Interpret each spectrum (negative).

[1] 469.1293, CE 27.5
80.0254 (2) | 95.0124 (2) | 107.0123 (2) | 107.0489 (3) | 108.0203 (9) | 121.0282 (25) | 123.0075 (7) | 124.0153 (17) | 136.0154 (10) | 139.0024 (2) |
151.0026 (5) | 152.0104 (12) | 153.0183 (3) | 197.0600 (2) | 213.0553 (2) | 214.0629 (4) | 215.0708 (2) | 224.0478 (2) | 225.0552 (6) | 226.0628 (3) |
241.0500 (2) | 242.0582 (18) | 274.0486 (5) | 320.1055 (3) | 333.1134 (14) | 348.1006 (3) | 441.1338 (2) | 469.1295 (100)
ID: Low-mass fragments fit 108.0203 C4H2N3O-, 80.0254 C3H2N3-.

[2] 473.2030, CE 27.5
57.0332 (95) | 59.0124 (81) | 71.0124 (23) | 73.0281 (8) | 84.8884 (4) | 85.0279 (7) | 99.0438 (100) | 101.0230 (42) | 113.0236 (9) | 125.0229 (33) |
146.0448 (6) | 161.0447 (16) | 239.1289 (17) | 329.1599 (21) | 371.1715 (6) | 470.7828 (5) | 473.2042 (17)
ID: Likely formula C22H34O11 ([M-H]-, ion C22H33O11-).

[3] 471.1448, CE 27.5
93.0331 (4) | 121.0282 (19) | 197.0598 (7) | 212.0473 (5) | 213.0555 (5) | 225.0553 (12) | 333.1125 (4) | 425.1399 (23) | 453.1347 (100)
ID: Tentative composition C28H23O7-.
Peak formulas, by exact mass: 453.1347 C28H21O6- (H2O lost) | 425.1399 C27H21O5- (CH2O2 lost) | 225.0553 C14H9O3- | 213.0555 C13H9O3-

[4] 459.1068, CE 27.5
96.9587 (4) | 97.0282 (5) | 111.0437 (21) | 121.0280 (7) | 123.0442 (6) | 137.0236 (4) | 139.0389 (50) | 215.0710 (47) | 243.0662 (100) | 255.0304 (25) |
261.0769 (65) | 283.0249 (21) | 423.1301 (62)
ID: Tentative composition C20H24ClO10-.
Peak formulas, by exact mass: 423.1301 C20H23O10- (HCl lost) | 261.0769 C14H13O5- | 243.0662 C14H11O4- | 215.0710 C13H11O3-

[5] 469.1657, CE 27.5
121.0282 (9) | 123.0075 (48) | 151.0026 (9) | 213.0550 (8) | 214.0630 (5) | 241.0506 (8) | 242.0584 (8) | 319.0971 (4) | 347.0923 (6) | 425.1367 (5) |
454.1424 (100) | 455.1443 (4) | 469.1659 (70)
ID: Tentative composition C29H25O6-.
Peak formulas, by exact mass: 469.1659 C29H25O6- (precursor) | 454.1424 C28H22O6-• | 347.0923 C21H15O5- | 241.0506 C14H9O4-

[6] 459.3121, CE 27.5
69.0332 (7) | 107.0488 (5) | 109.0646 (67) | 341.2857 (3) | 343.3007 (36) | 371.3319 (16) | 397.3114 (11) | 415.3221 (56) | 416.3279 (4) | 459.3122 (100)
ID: Likely formula C28H44O5 ([M-H]-, ion C28H43O5-).
Peak formulas, by exact mass: 459.3122 C28H43O5- (precursor) | 415.3221 C27H43O3- (CO2 lost) | 397.3114 C27H41O2- (CH2O3 lost) | 371.3319 C26H43O- (C2O4 lost) | 343.3007 C24H39O- | 341.2857 C24H37O-

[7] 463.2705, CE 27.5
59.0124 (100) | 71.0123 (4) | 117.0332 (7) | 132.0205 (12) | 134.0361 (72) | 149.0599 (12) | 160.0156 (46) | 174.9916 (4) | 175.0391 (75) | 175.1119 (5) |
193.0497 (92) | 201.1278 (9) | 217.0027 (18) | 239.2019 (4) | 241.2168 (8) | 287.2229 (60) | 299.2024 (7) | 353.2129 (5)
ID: Tentative composition C26H39O7-.

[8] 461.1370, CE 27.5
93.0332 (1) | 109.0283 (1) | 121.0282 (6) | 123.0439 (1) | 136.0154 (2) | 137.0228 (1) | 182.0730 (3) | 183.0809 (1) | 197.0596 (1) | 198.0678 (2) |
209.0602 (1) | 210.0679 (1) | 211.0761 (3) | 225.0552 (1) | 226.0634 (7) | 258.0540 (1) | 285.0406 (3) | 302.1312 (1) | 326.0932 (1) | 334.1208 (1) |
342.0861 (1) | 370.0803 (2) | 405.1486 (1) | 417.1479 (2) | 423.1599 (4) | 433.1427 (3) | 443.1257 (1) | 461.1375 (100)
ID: Mass differences fit CO to 433.1427, CO2 to 417.1479.

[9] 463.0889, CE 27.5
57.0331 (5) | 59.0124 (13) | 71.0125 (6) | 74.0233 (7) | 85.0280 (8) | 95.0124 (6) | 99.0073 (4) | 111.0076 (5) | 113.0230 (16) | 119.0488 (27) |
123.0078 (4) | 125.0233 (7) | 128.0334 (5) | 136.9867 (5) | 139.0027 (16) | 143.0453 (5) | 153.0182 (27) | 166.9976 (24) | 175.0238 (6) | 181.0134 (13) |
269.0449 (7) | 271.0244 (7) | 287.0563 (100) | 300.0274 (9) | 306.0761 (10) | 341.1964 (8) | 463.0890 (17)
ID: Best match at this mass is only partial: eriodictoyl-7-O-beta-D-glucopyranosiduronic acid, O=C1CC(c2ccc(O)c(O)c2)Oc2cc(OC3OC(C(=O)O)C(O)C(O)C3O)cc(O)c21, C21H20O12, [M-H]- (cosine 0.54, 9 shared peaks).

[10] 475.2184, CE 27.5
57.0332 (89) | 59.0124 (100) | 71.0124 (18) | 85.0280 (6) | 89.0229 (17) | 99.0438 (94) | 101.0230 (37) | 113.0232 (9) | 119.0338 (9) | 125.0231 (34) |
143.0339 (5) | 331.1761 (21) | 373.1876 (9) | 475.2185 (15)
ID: Tentative composition C22H35O11-. The call may need more than this one scan.

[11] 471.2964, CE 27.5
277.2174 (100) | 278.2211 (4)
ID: Likely formula C25H44O8 ([M-H]-, ion C25H43O8-).
Peak formulas, by exact mass: 277.2174 C18H29O2-

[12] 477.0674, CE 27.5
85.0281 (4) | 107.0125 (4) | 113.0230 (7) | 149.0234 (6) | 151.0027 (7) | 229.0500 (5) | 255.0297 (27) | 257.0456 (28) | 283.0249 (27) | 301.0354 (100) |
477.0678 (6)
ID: [M-H]- of C21H18O13; a weak lead is O=C(O)C1OC(Oc2cc(O)c3c(=O)cc(-c4ccc(O)c(O)c4)oc3c2O)C(O)C(O)C1O or something close to it. Likely class: Flavonoids.
Peak formulas, by exact mass: 477.0678 C21H17O13- (precursor) | 301.0354 C15H9O7- | 257.0456 C14H9O5-

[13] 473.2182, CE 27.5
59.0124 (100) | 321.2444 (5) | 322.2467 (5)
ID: Tentative composition C26H33O8-.

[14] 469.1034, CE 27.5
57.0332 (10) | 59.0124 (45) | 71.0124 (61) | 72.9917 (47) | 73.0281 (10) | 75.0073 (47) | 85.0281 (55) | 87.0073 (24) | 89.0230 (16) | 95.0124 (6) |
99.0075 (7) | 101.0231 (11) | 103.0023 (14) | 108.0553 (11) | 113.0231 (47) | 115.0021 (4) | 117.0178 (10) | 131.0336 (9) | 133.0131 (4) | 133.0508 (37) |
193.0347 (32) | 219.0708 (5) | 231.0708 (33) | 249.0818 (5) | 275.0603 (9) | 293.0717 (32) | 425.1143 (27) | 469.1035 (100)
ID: Tentative composition C18H21N4O9S-.
Possible structures for C18H22N4O9S [M-H]- (probability): COc1cc(N(C2OC(C(=O)O)C(O)C(O)C2O)S(=O)(=O)c2ccc(N)cc2)nc(C)n1, p=43% | not listed, p=57%
Peak formulas, by exact mass: 469.1035 C18H21N4O9S- (precursor) | 425.1143 C17H21N4O7S- (CO2 lost) | 293.0717 C12H13N4O3S- | 275.0603 C11H15O6S- | 133.0508 C5H9O4- | 113.0231 C3H3N3O2-•

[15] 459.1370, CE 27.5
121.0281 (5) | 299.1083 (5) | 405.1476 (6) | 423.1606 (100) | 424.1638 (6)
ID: Mass differences fit HCl to 423.1606.

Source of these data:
Study organism: Marchantia polymorpha
Mass spectrometer: Q Exactive
Project: Reference metabolome of Marchantia polymorpha, several tissues, redundant spectra removed
